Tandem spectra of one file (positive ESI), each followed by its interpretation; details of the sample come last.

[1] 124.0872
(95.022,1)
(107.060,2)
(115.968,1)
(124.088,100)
Ion C6H10N3+, likely [M+H]+ of C6H9N3; structure open. RT = 7.6 min

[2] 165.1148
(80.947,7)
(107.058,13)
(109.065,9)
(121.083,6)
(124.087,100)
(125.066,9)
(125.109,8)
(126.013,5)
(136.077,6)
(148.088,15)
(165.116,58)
Mass differences fit NH3 to 148.088. Formula candidates: C8H13N4+ (47% of fragment height). If C8H13N4+: peaks explained: 148.088 C8H10N3+, 124.087 C6H10N3+. RT = 8.0 min

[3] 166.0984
(83.061,6) [C4H7N2+ loss of C4H5NO]
(84.044,4) [C4H6NO+ loss of C4H6N2]
(107.065,7)
(108.045,3) [C6H6NO+ loss of C2H6N2]
(120.086,3)
(124.087,70) [C6H10N3+ loss of C2H2O]
(125.070,9) [C6H9N2O+ loss of C2H3N]
(126.064,4)
(138.104,2)
(145.957,3)
(148.082,5)
(149.100,3)
(151.018,6)
(166.098,100) [C8H12N3O+ precursor]
Ion C8H12N3O+, likely [M+H]+ of C8H11N3O; structure open. RT = 7.9 min.
Structure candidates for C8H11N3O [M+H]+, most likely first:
6% N-(2,4-diaminophenyl)acetamide, CC(=O)Nc1ccc(N)cc1N
5% CC(=O)Nc1ccc(C)c(N)n1 (in silico)
4% CC(=O)Nc1nc(N)ccc1C (in silico)
4% CC(=O)Nc1cc(C)cc(N)n1 (in silico)
81% other

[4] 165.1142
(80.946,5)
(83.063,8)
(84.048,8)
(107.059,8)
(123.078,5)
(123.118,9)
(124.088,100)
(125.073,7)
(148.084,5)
Formula candidates: C8H13N4+ (49% of fragment height). If C8H13N4+: fragment formulas: 124.088 C6H10N3+, 107.059 C6H7N2+. RT = 7.6 min

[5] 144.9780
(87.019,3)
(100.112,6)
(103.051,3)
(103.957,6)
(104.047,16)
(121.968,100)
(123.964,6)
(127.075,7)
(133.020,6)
Likely inorganic or metal-containing ion. RT = 7.7 min

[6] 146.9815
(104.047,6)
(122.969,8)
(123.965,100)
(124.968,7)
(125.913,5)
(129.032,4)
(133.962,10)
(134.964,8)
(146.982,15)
Likely inorganic or metal-containing ion. RT = 8.1 min

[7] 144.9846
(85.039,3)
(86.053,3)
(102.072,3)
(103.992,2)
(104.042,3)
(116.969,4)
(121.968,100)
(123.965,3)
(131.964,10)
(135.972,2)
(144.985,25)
Likely inorganic or metal-containing ion. RT = 8.1 min

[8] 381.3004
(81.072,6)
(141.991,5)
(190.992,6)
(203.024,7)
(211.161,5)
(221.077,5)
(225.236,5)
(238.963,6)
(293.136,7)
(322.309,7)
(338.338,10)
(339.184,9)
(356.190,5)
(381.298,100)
Best ion formula, uncertain: C23H41O4+. This scan alone may not settle the call. RT = 7.6 min

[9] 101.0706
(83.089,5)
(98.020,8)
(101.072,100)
Best ion formula, uncertain: C4H9N2O+. This scan alone may not settle the call. RT = 7.7 min

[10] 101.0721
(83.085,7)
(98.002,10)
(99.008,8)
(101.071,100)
Best ion formula, uncertain: C4H9N2O+. RT = 7.8 min

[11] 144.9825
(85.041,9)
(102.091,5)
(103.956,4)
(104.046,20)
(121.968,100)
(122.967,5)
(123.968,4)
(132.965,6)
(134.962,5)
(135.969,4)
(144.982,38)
Likely inorganic or metal-containing ion. RT = 7.9 min

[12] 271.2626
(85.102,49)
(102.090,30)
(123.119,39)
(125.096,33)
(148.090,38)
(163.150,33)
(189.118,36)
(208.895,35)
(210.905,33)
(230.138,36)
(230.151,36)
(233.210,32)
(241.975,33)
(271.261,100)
The ion is C17H35O2+. This scan alone may not settle the call. RT = 7.8 min

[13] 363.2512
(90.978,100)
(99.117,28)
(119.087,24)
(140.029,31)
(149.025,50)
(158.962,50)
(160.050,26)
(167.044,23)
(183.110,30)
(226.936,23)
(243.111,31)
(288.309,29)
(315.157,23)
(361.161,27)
Best ion formula, uncertain: C22H35O4+. This scan alone may not settle the call. Much of the strong signal is not assigned to this ion. RT = 7.7 min

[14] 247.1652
(86.990,4)
(97.994,4)
(124.040,4)
(124.087,100) [C6H10N3+]
(160.108,4)
(165.109,4)
(173.926,4)
(189.114,4)
(190.121,4)
(203.088,4)
(207.127,7)
(210.005,4)
(241.149,5)
(247.167,24) [C12H19N6+ precursor]
Best ion formula, uncertain: C12H19N6+. This scan alone may not settle the call. RT = 7.7 min

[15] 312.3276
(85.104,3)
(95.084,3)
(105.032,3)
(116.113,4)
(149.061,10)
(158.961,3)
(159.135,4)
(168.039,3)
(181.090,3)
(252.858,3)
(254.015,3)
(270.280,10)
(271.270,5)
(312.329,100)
Best ion formula, uncertain: C20H42NO+. This scan alone may not settle the call. RT = 7.9 min

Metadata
Species: Homo sapiens
Mass spectrometer: impact
Study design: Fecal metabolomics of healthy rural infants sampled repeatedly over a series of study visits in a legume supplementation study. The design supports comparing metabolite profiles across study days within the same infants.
Time: day 18
Method: C18 reverse phase, ESI positive, Maxis Impact HD
Clinical group: healthy
Material: feces
Extract: ethanol-water (9:1)
Title: Malawi Legume Study
MassIVE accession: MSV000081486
